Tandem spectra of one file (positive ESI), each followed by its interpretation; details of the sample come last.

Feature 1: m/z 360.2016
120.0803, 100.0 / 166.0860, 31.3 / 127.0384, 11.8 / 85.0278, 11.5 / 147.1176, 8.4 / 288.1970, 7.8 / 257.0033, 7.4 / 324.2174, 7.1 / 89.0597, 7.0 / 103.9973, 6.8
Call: Candidate ion formulas, none certain: C17H30NO7+ 0.86. Assuming C17H30NO7+: fragment formulas: 166.0860 C9H12NO2+, 127.0384 C6H7O3+, 89.0597 C4H9O2+, 85.0278 C4H5O2+. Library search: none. tR 129 s.

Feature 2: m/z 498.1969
120.0803, 100.0 <C8H10N+> / 166.0859, 60.8 <C9H12NO2+> / 165.0544, 12.4 <C9H9O3+> / 333.9104, 6.9 / 136.0747, 6.4 <C8H10NO+> / 118.0858, 6.4 <C5H12NO2+> / 333.9546, 5.9 / 175.8328, 5.8 / 495.4225, 5.7 / 135.9893, 5.1
Call: Best ion formula, uncertain: C23H32NO11+. tR 122 s.

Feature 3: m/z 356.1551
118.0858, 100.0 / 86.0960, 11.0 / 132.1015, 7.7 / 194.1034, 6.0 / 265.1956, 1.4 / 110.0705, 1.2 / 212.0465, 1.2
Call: By mass alone: 132.1015 C6H14NO2+, 118.0858 C5H12NO2+, 86.0960 C5H12N+. Candidate ion formulas, none certain: C13H26NO10+ 0.75. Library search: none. tR 112 s.

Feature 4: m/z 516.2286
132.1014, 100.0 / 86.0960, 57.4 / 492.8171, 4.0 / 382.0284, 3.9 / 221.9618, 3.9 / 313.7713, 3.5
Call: By mass alone: 132.1014 C6H14NO2+, 86.0960 C5H12N+. Candidate ion formulas, none certain: C20H38NO14+ 0.71. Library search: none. tR 162 s.

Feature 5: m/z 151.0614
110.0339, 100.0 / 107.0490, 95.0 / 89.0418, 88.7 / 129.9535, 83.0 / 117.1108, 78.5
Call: Best ion formula, uncertain: C6H7N4O+. Much of the strong signal is not assigned to this ion. tR 181 s.

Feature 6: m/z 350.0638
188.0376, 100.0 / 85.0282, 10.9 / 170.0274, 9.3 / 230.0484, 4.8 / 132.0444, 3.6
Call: Best ion formula, uncertain: C14H17KNO7+. Another ion of the same compound would help confirm this. Much of the strong signal is not assigned to this ion. tR 170 s.

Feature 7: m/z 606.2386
165.0543, 100.0 <C9H9O3+> / 182.0809, 44.3 <C9H12NO3+> / 136.0754, 31.3 <C8H10NO+> / 123.0436, 17.5 <C7H7O2+> / 131.0699, 6.2 <C6H11O3+> / 147.0437, 4.6 <C9H7O2+> / 121.0644, 2.6 / 119.0487, 2.6 / 95.0488, 1.2
Call: Best ion formula, uncertain: C26H40NO15+. tR 112 s.

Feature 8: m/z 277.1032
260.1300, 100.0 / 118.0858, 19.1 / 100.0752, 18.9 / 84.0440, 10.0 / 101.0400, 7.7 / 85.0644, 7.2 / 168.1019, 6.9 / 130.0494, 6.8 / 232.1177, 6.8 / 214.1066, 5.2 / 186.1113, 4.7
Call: Best ion formula, uncertain: C10H17N2O7+. Another ion of the same compound would help confirm this. Much of the strong signal is not assigned to this ion. tR 109 s.

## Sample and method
Source: Sorghum bicolor
MS platform: Orbitrap Fusion
Study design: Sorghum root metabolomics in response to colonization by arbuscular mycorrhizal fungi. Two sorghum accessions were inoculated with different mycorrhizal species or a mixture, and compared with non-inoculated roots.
This injection: strain: accession PI29; method: HSS T3 reversed-phase LC, positive ESI, Orbitrap Fusion; material: root
Project: Sorghum Root Metabolomics
Repository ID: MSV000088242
